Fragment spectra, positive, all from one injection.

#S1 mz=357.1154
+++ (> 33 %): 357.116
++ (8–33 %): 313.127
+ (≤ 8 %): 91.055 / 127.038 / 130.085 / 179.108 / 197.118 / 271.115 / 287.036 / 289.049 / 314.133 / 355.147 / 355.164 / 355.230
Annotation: Ion formula probably C14H22NaO9+. This scan alone may not settle the call. Confidence 0.81. Elutes at 2.0 min.
Peak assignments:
91.055: C7H7+
127.038: C6H7O3+
197.118: C11H17O3+
271.115: C11H20NaO6+ loss of C3H2O3
313.127: C13H22NaO7+ loss of CO2
357.116: C14H22NaO9+ precursor

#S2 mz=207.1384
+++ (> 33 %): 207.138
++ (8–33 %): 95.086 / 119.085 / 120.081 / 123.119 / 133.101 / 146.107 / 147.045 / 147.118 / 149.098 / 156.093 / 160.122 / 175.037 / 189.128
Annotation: Losses from the precursor: H2O to 189.128, C2H4O2 to 147.118. By mass alone: 133.101 C10H13+, 119.085 C9H11+, 95.086 C7H11+. Elutes at 1.8 min.

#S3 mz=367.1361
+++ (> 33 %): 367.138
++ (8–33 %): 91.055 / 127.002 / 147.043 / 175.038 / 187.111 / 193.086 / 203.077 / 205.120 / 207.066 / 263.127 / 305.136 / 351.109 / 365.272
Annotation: Ion C16H24NaO8+, likely [M+Na]+ of C16H24O8; structure open. Elutes at 1.8 min.

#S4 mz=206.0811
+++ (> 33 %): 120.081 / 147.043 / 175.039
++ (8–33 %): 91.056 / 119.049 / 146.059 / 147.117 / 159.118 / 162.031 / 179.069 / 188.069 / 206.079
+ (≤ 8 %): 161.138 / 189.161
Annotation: Ion C11H12NO3+, likely [M+H]+ of C11H11NO3; structure open. This scan alone may not settle the call. Confidence 0.84. Elutes at 1.9 min.
Peak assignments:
119.049: C8H7O+ loss of C3H5NO2
120.081: C8H10N+ loss of C3H2O3
175.039: C10H7O3+ loss of CH5N
206.079: C11H12NO3+ precursor

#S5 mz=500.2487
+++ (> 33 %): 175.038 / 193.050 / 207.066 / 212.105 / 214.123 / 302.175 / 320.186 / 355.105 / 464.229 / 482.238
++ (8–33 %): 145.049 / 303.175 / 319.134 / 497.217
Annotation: Losses from the precursor: H2O to 482.238, C6H12O6 to 320.186. By mass alone: 145.049 C6H9O4+. Elutes at 1.9 min.

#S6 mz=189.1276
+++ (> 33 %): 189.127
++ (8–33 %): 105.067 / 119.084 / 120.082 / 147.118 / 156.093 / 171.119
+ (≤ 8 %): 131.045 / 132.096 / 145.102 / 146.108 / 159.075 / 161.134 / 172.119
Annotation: Losses from the precursor: C2H2O to 147.118. Elutes at 1.9 min.

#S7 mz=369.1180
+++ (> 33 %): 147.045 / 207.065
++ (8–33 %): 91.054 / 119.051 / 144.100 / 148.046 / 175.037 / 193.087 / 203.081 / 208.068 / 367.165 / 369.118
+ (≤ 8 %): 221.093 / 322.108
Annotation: Ion C17H21O9+, likely [M+H]+ of C17H20O9; structure open. This scan alone may not settle the call. Confidence 0.81. Elutes at 1.9 min.
Peak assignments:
91.054: C7H7+
147.045: C9H7O2+
193.087: C11H13O3+
207.065: C11H11O4+
369.118: C17H21O9+ precursor

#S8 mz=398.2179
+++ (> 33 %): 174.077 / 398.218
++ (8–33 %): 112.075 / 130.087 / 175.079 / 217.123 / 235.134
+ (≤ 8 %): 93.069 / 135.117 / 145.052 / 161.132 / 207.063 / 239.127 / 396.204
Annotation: Ion formula probably C20H32NO7+. This scan alone may not settle the call. Confidence 0.80. Elutes at 1.9 min.
Peak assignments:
93.069: C7H9+
130.087: C6H12NO2+
135.117: C10H15+
161.132: C12H17+
174.077: C7H12NO4+
217.123: C14H17O2+
235.134: C14H19O3+
398.218: C20H32NO7+ precursor

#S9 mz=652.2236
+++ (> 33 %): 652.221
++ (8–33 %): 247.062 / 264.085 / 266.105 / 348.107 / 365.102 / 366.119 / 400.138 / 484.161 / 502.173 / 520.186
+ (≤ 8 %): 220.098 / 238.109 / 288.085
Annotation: Ion C30H38NO15+, likely [M+H]+ of C30H37NO15; structure open. Confidence 0.90. Elutes at 1.9 min.
Peak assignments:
348.107: C14H20O10+•
365.102: C21H17O6+
366.119: C17H20NO8+
400.138: C18H24O10+•
484.161: C25H26NO9+
652.221: C30H38NO15+ precursor

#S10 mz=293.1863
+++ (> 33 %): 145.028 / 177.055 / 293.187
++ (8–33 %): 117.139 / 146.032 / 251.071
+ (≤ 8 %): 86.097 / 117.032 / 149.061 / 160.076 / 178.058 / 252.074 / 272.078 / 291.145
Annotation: Ion C16H25N2O3+, likely [M+H]+ of C16H24N2O3; structure open. Class: Cinnamic acids and derivatives. This scan alone may not settle the call. Confidence 0.80. Elutes at 1.9 min.
Peak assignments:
86.097: C5H12N+
117.139: C6H17N2+
145.028: C9H5O2+
160.076: C10H10NO+
177.055: C10H9O3+
293.187: C16H25N2O3+ precursor
Chance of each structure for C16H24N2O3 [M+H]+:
COc1cc(C=CC(=O)NCCCCCCN)ccc1O (in silico), p=0.06
CNCCCCCNC(=O)C=Cc1ccc(O)c(OC)c1 (in silico), p=0.04
other, p=0.90

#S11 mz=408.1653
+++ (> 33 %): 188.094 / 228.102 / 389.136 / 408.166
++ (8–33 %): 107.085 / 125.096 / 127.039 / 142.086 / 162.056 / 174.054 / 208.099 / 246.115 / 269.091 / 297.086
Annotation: Ion formula probably C20H26NO8+. Elutes at 1.9 min.

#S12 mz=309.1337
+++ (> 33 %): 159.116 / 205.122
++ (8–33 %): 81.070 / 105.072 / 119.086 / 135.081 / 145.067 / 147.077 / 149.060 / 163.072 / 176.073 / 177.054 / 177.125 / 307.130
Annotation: Ion formula probably C16H21O6+. This scan alone may not settle the call. Elutes at 1.8 min.

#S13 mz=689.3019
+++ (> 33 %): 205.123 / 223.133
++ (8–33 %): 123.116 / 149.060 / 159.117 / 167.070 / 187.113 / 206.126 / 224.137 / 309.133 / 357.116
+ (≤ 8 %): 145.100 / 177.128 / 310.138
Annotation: Ion formula probably C32H49O16+. Confidence 0.62. Elutes at 1.8 min.
Peak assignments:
123.116: C9H15+
149.060: C9H9O2+
159.117: C12H15+
167.070: C9H11O3+
177.128: C12H17O+
187.113: C13H15O+
205.123: C13H17O2+
223.133: C13H19O3+
309.133: C16H21O6+

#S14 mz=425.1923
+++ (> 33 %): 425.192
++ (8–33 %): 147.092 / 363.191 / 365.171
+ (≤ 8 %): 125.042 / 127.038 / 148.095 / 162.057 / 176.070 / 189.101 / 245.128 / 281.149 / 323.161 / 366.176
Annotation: Losses from the precursor: C2H4O2 to 365.171, C6H12O6 to 245.128. By mass alone: 147.092 C9H11N2+. Elutes at 1.9 min.

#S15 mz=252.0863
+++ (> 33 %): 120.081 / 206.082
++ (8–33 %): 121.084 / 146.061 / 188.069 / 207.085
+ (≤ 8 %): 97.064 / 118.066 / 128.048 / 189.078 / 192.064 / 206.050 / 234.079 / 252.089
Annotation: Tentatively n-carboxyacetyl-d-phenylalanine, O=C(O)CC(=O)NC(Cc1ccccc1)C(=O)O (C12H13NO5, [M+H]+). This scan alone may not settle the call. Confidence 0.55. Elutes at 1.9 min.
Peak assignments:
120.081: C8H10N+
146.061: C9H8NO+
206.082: C11H12NO3+ loss of CH2O2
252.089: C12H14NO5+ precursor
Chance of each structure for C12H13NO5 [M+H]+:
n-carboxyacetyl-d-phenylalanine, O=C(O)CC(=O)NC(Cc1ccccc1)C(=O)O, p=0.55
other, p=0.45

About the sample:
Sample origin: Citrus sinensis
Instrument: maXis 4G
Preparation in this study: Leaves extracted with ethanol; LC-MS on a maXis 4G QTOF mass spectrometer.
Run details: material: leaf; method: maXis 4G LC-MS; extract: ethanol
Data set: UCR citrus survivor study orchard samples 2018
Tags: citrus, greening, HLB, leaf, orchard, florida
